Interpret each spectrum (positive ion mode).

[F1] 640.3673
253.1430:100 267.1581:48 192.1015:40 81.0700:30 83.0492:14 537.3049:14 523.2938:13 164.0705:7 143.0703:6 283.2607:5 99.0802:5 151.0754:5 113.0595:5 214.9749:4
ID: Formula candidates: C33H54NO11+ (score 0.68, explains 82%). If right, neutral C33H50O11, [M+NH4]+. Assuming C33H54NO11+: peaks explained: 537.3049 C29H45O9+, 267.1581 C15H23O4+, 253.1430 C14H21O4+, 192.1015 C11H14NO2+, 164.0705 C9H10NO2+, 151.0754 C9H11O2+, 143.0703 C7H11O3+, 113.0595 C6H9O2+, 99.0802 C6H11O+, 83.0492 C5H7O+, 81.0700 C6H9+. Elutes at 6.5 min.

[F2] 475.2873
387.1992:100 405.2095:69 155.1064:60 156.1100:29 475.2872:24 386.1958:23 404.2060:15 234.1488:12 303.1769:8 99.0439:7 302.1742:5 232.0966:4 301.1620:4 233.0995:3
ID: By mass alone: 155.1064 C9H15O2+, 99.0439 C5H7O2+. Elutes at 6.6 min.

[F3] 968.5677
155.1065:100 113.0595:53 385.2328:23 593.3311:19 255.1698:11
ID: By mass alone: 155.1065 C9H15O2+, 113.0595 C6H9O2+. Elutes at 6.7 min.

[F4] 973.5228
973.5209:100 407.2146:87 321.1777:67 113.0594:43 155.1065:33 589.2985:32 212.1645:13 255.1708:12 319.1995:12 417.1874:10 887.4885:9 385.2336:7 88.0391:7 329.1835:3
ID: By mass alone: 155.1065 C9H15O2+, 113.0594 C6H9O2+, 88.0391 C3H6NO2+. Elutes at 6.7 min.

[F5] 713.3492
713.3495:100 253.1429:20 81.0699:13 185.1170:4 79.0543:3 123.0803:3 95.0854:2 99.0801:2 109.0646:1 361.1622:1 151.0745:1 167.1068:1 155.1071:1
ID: Ion C37H54NaO12+, likely [M+Na]+ of C37H54O12; structure open. Another ion of the same compound would help confirm this. Confidence 0.77. Elutes at 6.8 min.
Annotated peaks: 79.0543 C6H7+; 81.0699 C6H9+; 95.0854 C7H11+; 99.0801 C6H11O+; 109.0646 C7H9O+; 123.0803 C8H11O+; 151.0745 C9H11O2+; 167.1068 C10H15O2+; 185.1170 C10H17O3+; 253.1429 C14H21O4+; 361.1622 C18H26NaO6+; 713.3495 C37H54NaO12+ (precursor)

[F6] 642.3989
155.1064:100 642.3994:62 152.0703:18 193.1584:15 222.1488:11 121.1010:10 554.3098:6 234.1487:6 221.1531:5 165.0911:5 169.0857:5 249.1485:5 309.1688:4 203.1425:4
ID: Ion formula probably C37H56NO8+. Confidence 0.77. Elutes at 6.8 min.
Annotated peaks: 121.1010 C9H13+; 152.0703 C8H10NO2+; 155.1064 C9H15O2+; 165.0911 C10H13O2+; 169.0857 C9H13O3+; 193.1584 C13H21O+; 221.1531 C14H21O2+; 222.1488 C13H20NO2+; 234.1487 C14H20NO2+; 249.1485 C15H21O3+; 309.1688 C17H25O5+; 554.3098 C32H44NO7+ loss of C5H12O; 642.3994 C37H56NO8+ (precursor)

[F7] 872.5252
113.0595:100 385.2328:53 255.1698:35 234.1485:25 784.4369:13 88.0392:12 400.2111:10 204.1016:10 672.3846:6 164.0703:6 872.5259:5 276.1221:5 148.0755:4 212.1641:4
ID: By mass alone: 113.0595 C6H9O2+, 88.0392 C3H6NO2+. Elutes at 6.8 min.

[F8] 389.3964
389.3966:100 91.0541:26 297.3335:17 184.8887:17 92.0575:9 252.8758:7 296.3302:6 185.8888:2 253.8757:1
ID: The ion is C27H50N+. What was isolated is the M+1 isotope of that ion. Elutes at 6.9 min.

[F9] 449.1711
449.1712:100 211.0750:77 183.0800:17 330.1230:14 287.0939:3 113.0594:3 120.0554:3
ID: Unassigned. Elutes at 6.9 min.

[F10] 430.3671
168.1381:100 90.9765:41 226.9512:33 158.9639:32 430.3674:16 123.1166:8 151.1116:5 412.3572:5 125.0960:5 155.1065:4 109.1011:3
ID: The ion is C28H48NO2+. Elutes at 7.0 min.

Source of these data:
Sample origin: Homo sapiens
MS platform: Q Exactive
Preparation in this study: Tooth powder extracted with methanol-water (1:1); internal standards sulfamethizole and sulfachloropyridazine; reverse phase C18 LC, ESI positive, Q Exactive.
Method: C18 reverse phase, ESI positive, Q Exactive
Extract: methanol-water (1:1)
Clinical group: no disease reported
Material: tooth powder
Project: phase2 1000 teeth
Accession: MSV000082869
